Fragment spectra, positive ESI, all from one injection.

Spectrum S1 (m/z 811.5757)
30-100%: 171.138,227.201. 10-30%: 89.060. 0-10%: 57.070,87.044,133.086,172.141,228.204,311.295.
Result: [M+H]+ of C42H82O14; probably CCCCCCCCCCCC(=O)OCCOCCOCCOCCOCCOCCOCCOCCOCCOCCOCCOC(=O)CCCCCCC or a near isomer. RT = 8.8 min.
Peaks: m/z 57.070 C4H9+; m/z 89.060 C4H9O2+; m/z 171.138 C10H19O2+; m/z 227.201 C14H27O2+
Possible structures for C42H82O14 [M+H]+ (probability): CCCCCCCCCCCC(=O)OCCOCCOCCOCCOCCOCCOCCOCCOCCOCCOCCOC(=O)CCCCCCC, p=71%; CCCCCCCCCCCC(=O)OCCOCCOCCOCCOCCOCCOCCOCCOCCOCCOCCOC(=O)C(CC)CCCC, p=8%; something else, p=21%

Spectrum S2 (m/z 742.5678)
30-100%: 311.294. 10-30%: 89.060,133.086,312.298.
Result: [M+NH4]+ of C38H76O12; a weak lead is CCCCCCCCCCCCCCCCCC(=O)OCCOCCOCCOCCOCCOCCOCCOCCOCCOCCO or something close to it. RT = 8.8 min.
Peaks: m/z 89.060 C4H9O2+; m/z 311.294 C20H39O2+
Possible structures for C38H76O12 [M+NH4]+ (probability): CCCCCCCCCCCCCCCCCC(=O)OCCOCCOCCOCCOCCOCCOCCOCCOCCOCCO, p=69%; something else, p=31%

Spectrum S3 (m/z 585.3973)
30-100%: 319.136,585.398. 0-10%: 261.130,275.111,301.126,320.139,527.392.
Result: [M+Na]+ of C30H58O9; probably CCCCCCCCCCCCCCCCCC(=O)OCCOCCOCCOCCOCCOCC(=O)O or a near isomer. Likely class: Carboxylic acids and derivatives. RT = 8.8 min.
Peaks: m/z 261.130 C10H22NaO6+; m/z 275.111 C10H20NaO7+; m/z 319.136 C12H24NaO8+; m/z 527.392 C28H56NaO7+; m/z 585.398 C30H58NaO9+ precursor
Possible structures for C30H58O9 [M+Na]+ (probability): CCCCCCCCCCCCCCCCCC(=O)OCCOCCOCCOCCOCCOCC(=O)O, p=71%; something else, p=29%

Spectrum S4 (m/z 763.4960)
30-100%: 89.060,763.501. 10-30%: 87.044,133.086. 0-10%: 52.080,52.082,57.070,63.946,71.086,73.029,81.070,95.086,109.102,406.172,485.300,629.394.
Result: Small ions: 109.102 C8H13+, 95.086 C7H11+, 89.060 C4H9O2+, 87.044 C4H7O2+, 81.070 C6H9+, 73.029 C3H5O2+, 71.086 C5H11+, 57.070 C4H9+. Commonly read as 89.060 (polyethylene glycol unit), though other structures fit. RT = 8.8 min

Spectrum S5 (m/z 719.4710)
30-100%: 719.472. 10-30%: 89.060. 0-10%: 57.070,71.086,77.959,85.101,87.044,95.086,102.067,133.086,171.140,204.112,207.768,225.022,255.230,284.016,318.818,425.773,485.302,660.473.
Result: [M+K]+ of C36H72O11; a weak lead is CCCCCCCCCCCCCCCCCC(=O)OCCOCCOCCOCCOCCOCCOCCOCCOCCO or something close to it. Another ion of the same compound would help confirm this. RT = 8.8 min.
Peaks: m/z 57.070 C4H9+; m/z 71.086 C5H11+; m/z 85.101 C6H13+; m/z 87.044 C4H7O2+; m/z 89.060 C4H9O2+; m/z 95.086 C7H11+; m/z 719.472 C36H72KO11+ precursor

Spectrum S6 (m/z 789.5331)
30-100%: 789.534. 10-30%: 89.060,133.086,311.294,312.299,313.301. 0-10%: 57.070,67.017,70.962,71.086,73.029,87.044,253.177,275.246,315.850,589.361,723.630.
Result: Small ions: 89.060 C4H9O2+, 87.044 C4H7O2+, 73.029 C3H5O2+, 71.086 C5H11+, 57.070 C4H9+. Commonly read as 89.060 (polyethylene glycol unit), though other structures fit. RT = 8.8 min

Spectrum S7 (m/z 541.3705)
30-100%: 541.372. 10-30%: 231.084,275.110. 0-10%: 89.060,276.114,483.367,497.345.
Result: [M+Na]+ of C28H54O8; probably CCCCCCCCCCCCCCCCCC(=O)OCCOCCOCCOCCOCC(=O)O or a near isomer. RT = 8.8 min.
Peaks: m/z 231.084 C8H16NaO6+; m/z 275.110 C10H20NaO7+; m/z 541.372 C28H54NaO8+ precursor
Possible structures for C28H54O8 [M+Na]+ (probability): CCCCCCCCCCCCCCCCCC(=O)OCCOCCOCCOCCOCC(=O)O, p=76%; something else, p=24%

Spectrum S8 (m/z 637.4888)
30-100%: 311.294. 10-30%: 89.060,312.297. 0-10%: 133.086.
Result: [M+H]+ of C34H68O10; a weak lead is CCCCCCCCCCCCCCCCCC(=O)OCCOCCOCCOCCOCCOCCOCCOCCO or something close to it. Likely class: Fatty Acyls. RT = 8.8 min.
Peaks: m/z 311.294 C20H39O2+
Possible structures for C34H68O10 [M+H]+ (probability): CCCCCCCCCCCCCCCCCC(=O)OCCOCCOCCOCCOCCOCCOCCOCCO, p=63%; something else, p=37%

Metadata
MS platform: Q Exactive
This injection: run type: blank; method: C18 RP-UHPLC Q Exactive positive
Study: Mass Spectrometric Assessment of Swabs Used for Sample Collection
